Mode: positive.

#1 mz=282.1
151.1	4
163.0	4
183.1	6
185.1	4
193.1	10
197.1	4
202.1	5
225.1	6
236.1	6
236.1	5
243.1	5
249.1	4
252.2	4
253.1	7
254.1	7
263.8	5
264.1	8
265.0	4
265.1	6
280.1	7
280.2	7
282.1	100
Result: Ion formula probably C18H20NO2+. This scan alone may not settle the call. RT 174 s.

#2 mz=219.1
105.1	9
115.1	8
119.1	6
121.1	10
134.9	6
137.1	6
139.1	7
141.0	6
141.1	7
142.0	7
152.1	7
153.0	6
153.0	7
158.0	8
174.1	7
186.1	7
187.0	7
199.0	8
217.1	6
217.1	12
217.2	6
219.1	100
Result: Ion formula probably C11H16NaO3+. This ion alone may not settle the call. RT 181 s.

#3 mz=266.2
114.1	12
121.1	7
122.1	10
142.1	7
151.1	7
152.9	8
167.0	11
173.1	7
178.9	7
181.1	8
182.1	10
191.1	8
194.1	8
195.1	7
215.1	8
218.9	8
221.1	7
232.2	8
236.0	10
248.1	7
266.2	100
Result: Ion formula probably C18H20NO+. This scan alone may not settle the call. RT 171 s.

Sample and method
Sample origin: Cyanobacteria
Mass spectrometer: maXis
Preparation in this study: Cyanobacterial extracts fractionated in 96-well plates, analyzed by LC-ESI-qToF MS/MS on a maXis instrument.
Method: LC-ESI-qToF MS/MS, maXis
Project: Cyanobacteria
Accession: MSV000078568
